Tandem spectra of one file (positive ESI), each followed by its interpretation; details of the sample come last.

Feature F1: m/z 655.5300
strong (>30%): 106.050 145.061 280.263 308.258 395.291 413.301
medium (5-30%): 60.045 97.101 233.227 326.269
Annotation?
Likely formula C37H70N2O7 ([M+H]+, ion C37H71N2O7+). Elutes at 6.9 min.
Assigned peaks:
- 60.045: C2H6NO+
- 97.101: C7H13+
- 106.050: C3H8NO3+
- 145.061: C5H9N2O3+
- 233.227: C17H29+
- 280.263: C18H34NO+
- 308.258: C19H34NO2+
- 326.269: C19H36NO3+
- 395.291: C22H39N2O4+
- 413.301: C22H41N2O5+
Chance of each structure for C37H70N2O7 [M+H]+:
- CC(C)CCCCCCCCCCCC(=O)OC(CCCCCCCCCCCC(C)C)CC(=O)NCC(=O)NC(CO)C(=O)O: 0.30
- NAGlySer 15:0/17:0, CCCCCCCCCCCCCCC(=O)OC(CCCCCCCC)CCCCCCCC(=O)NCC(=O)NC(CO)C(=O)O: 0.03
- none of these: 0.67

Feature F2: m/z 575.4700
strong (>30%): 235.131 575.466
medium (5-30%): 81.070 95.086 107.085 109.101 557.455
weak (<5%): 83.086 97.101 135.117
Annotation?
Best ion formula, uncertain: C36H63O5+. The call may need more than this one scan. Elutes at 7.0 min.

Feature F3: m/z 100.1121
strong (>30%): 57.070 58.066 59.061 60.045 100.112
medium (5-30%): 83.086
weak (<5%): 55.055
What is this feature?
Likely formula C6H13N ([M+H]+, ion C6H14N+). Elutes at 6.9 min.

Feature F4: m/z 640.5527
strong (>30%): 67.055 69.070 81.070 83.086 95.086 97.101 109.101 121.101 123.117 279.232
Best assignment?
Tentative formulas, best first: C38H74NO6+ (100% of fragment height). The first would be C38H70O6 as [M+NH4]+. If C38H74NO6+: peaks explained: 279.232 C18H31O2+, 123.117 C9H15+, 109.101 C8H13+, 97.101 C7H13+, 95.086 C7H11+, 83.086 C6H11+, 81.070 C6H9+, 69.070 C5H9+, 67.055 C5H7+. Elutes at 6.6 min.

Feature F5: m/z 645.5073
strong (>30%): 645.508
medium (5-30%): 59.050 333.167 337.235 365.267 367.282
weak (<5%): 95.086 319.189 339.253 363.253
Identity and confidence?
Low-mass fragments fit 95.086 C7H11+, 59.050 C3H7O+. Elutes at 6.7 min.

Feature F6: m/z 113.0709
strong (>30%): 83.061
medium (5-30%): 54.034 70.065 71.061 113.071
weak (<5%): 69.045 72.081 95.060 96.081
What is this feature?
Likely formula C5H8N2O ([M+H]+, ion C5H9N2O+). Elutes at 6.4 min.
Assigned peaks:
- 54.034: C3H4N+ (C2H5NO lost)
- 70.065: C4H8N+ (HNCO lost)
- 71.061: C3H7N2+ (C2H2O lost)
- 83.061: C4H7N2+ (CH2O lost)
- 95.060: C5H7N2+ (H2O lost)
- 113.071: C5H9N2O+ precursor

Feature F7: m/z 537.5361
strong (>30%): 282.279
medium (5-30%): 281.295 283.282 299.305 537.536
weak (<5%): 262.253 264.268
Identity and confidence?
[M+H]+ of C34H68N2O2; a weak lead is N-[2-(hexadecanoylamino)ethyl]hexadecanamide, CCCCCCCCCCCCCCCC(=O)NCCNC(=O)CCCCCCCCCCCCCCC or something close to it. Likely class: Fatty Acyls. Elutes at 7.0 min.
Assigned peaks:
- 281.295: C18H37N2+
- 282.279: C18H36NO+
- 299.305: C18H39N2O+
- 537.536: C34H69N2O2+ precursor
Chance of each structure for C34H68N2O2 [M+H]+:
- N-[2-(hexadecanoylamino)ethyl]hexadecanamide, CCCCCCCCCCCCCCCC(=O)NCCNC(=O)CCCCCCCCCCCCCCC: 0.68
- none of these: 0.32

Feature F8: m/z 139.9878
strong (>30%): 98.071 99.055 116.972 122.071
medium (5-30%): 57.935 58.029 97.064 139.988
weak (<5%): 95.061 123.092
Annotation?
Unassigned. Elutes at 6.5 min.

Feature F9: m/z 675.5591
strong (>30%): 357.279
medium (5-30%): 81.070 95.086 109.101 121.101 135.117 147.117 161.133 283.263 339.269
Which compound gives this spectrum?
Best ion formula, uncertain: C42H75O6+. This scan alone may not settle the call. Elutes at 6.5 min.
Assigned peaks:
- 81.070: C6H9+
- 95.086: C7H11+
- 109.101: C8H13+
- 135.117: C10H15+
- 147.117: C11H15+
- 161.133: C12H17+
- 283.263: C18H35O2+
- 339.269: C24H35O+
- 357.279: C24H37O2+

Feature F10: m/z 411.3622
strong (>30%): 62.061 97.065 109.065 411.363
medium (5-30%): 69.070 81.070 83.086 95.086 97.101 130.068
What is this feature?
Best ion formula, uncertain: C29H47O+. Elutes at 7.0 min.
Assigned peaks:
- 69.070: C5H9+
- 81.070: C6H9+
- 83.086: C6H11+
- 95.086: C7H11+
- 97.065: C6H9O+
- 97.101: C7H13+
- 109.065: C7H9O+
- 411.363: C29H47O+ precursor
Chance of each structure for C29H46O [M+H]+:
- Stigmasta-4,22-dien-3-one, CCC(C=CC(C)C1CCC2C3CCC4=CC(=O)CCC4(C)C3CCC12C)C(C)C: 0.20
- C=C(CCC(C)C1CCC2C3CCC4=CC(=O)CCC4(C)C3CCC12C)C(C)(C)C: 0.05
- C=C(CCC(C)C1CCC2C3CCC4=CC(=O)CCC4(C)C3CCC12C)C(C)CC: 0.04
- none of these: 0.71

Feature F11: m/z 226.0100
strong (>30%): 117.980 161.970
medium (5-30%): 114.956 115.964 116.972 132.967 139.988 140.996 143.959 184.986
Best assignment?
Likely inorganic or metal-containing ion. Elutes at 6.7 min.

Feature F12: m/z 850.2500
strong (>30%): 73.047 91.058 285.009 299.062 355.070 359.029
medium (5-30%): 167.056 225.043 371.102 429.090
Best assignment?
Likely siloxane background ion. Elutes at 6.9 min.

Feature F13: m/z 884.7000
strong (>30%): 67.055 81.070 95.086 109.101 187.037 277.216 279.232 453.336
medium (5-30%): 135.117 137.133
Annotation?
Low-mass fragments fit 137.133 C10H17+, 135.117 C10H15+, 109.101 C8H13+, 95.086 C7H11+, 81.070 C6H9+, 67.055 C5H7+. Elutes at 6.7 min.

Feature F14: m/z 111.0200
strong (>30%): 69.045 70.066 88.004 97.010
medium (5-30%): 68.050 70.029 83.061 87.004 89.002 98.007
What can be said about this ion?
Not annotated. Elutes at 6.8 min.

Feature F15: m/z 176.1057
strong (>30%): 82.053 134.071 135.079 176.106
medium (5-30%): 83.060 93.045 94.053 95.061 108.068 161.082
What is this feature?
Not annotated. Elutes at 6.7 min.

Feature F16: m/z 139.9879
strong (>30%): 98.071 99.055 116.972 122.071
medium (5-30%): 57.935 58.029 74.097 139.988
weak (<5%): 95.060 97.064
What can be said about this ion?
Likely inorganic or metal-containing ion. This scan alone may not settle the call. Elutes at 6.7 min.

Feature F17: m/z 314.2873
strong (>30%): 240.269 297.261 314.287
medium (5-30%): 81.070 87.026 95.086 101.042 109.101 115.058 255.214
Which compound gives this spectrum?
Tentative formulas, best first: C19H40NS+ (97% of fragment height). The first would be C19H39NS as [M+H]+. If C19H40NS+: fragments: 297.261 C19H37S+, 255.214 C16H31S+, 240.269 C16H34N+, 115.058 C6H11S+, 109.101 C8H13+, 101.042 C5H9S+, 95.086 C7H11+, 87.026 C4H7S+, 81.070 C6H9+. Losses from the precursor: NH3 to 297.261, C3H9N to 255.214. Elutes at 6.6 min.

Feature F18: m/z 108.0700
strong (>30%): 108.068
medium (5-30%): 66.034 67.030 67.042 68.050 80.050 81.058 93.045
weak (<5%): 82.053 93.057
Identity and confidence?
Low-mass fragments fit 93.045 C5H5N2+, 80.050 C5H6N+, 68.050 C4H6N+, 67.030 C3H3N2+, 66.034 C4H4N+. Elutes at 6.9 min.

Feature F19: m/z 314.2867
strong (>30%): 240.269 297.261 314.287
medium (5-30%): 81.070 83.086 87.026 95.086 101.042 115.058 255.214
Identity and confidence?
Tentative formulas, best first: C19H40NS+ (93% of fragment height). Losses from the precursor: NH3 to 297.261, C3H9N to 255.214. Low-mass fragments fit 95.086 C7H11+, 83.086 C6H11+, 81.070 C6H9+. Elutes at 6.9 min.

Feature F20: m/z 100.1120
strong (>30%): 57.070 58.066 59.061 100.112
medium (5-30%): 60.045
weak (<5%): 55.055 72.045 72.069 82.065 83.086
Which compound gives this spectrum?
Likely formula C6H13N ([M+H]+, ion C6H14N+). Elutes at 6.8 min.

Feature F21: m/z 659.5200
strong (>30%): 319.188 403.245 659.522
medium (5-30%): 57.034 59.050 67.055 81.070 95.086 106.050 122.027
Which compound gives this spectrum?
Best ion formula, uncertain: C39H72NaO6+. This scan alone may not settle the call. Elutes at 7.0 min.
Assigned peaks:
- 57.034: C3H5O+
- 59.050: C3H7O+
- 67.055: C5H7+
- 81.070: C6H9+
- 95.086: C7H11+
- 319.188: C17H28NaO4+
- 403.245: C22H36NaO5+
- 659.522: C39H72NaO6+ precursor
Chance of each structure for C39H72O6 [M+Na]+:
- CCCCCCC(O)CC=CCCCCCCCC(=O)OCCCOC(=O)CCCCCCCC=CCC(O)CCCCCC: 0.07
- CCCCCCCCC1OC1CCCCCCCC(=O)OCC(C)OC(=O)CCCCCCCC1OC1CCCCCCCC: 0.03
- none of these: 0.90

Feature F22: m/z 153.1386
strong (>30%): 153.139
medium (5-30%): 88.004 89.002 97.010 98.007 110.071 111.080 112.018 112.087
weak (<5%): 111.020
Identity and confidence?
The ion is C9H17N2+. Another ion of the same compound would help confirm this. Elutes at 6.8 min.

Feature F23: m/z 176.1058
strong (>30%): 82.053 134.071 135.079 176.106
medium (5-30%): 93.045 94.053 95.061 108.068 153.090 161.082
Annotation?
Unknown. Elutes at 6.5 min.

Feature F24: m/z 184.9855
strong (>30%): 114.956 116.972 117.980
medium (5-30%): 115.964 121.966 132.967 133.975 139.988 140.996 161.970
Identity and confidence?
Likely inorganic or metal-containing ion. Elutes at 6.5 min.

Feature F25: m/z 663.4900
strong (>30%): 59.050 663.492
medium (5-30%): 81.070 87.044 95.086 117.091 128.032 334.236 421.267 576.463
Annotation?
Best ion formula, uncertain: C36H68N2NaO7+. Elutes at 6.6 min.
Assigned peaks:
- 59.050: C3H7O+
- 81.070: C6H9+
- 87.044: C4H7O2+
- 95.086: C7H11+
- 117.091: C6H13O2+
- 128.032: C3H7NNaO3+
- 421.267: C21H38N2NaO5+
- 663.492: C36H68N2NaO7+ precursor
Chance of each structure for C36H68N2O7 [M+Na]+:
- CC(C)CCCCCCCCCCCC(=O)OC(CCCCCCCCCCC(C)C)CC(=O)NCC(=O)NC(CO)C(=O)O: 0.14
- Topostin D (D640), CCCCCCCCCCCCCC(CC(=O)NCC(=O)NC(CO)C(=O)O)OC(=O)CCCCCCCCCCCC(C)C: 0.04
- none of these: 0.82

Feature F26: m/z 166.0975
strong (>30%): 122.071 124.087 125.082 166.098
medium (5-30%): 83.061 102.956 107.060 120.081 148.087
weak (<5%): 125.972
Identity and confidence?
Likely formula C8H11N3O ([M+H]+, ion C8H12N3O+). Elutes at 6.6 min.
Assigned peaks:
- 83.061: C4H7N2+ (C4H5NO lost)
- 107.060: C6H7N2+ (C2H5NO lost)
- 122.071: C6H8N3+ (C2H4O lost)
- 124.087: C6H10N3+ (C2H2O lost)
- 148.087: C8H10N3+ (H2O lost)
- 166.098: C8H12N3O+ precursor
Chance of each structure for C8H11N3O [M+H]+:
- N-[(2-methylpyrimidin-4-yl)methyl]acetamide, CC(=O)NCc1ccnc(C)n1: 0.05
- CC(=O)Cc1cnc(C)nc1N (in silico): 0.05
- Cc1ncc(CCC=O)c(N)n1 (in silico): 0.03
- none of these: 0.87

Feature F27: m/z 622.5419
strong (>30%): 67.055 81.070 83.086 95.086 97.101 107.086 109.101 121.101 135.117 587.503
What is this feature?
Best ion formula, uncertain: C38H72NO5+. Elutes at 6.9 min.
Assigned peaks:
- 67.055: C5H7+
- 81.070: C6H9+
- 83.086: C6H11+
- 95.086: C7H11+
- 97.101: C7H13+
- 107.086: C8H11+
- 109.101: C8H13+
- 135.117: C10H15+
- 587.503: C38H67O4+ (H2O + NH3 lost)

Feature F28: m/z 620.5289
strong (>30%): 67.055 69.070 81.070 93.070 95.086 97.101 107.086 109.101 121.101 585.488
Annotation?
Best ion formula, uncertain: C38H70NO5+. Elutes at 6.7 min.
Assigned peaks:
- 67.055: C5H7+
- 69.070: C5H9+
- 81.070: C6H9+
- 93.070: C7H9+
- 95.086: C7H11+
- 97.101: C7H13+
- 107.086: C8H11+
- 109.101: C8H13+
- 585.488: C38H65O4+ (H2O + NH3 lost)

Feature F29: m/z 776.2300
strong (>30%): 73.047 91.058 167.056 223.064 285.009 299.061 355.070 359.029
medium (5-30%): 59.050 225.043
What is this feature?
Likely siloxane background ion. Elutes at 6.7 min.

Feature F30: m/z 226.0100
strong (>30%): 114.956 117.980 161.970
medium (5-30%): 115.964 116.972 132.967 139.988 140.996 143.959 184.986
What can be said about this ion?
Likely inorganic or metal-containing ion. Elutes at 6.6 min.

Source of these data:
MS platform: Q Exactive
This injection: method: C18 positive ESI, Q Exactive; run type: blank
Title: Amerindians UrbanizationGradient
Keywords: feces, urine, skin, urban
MassIVE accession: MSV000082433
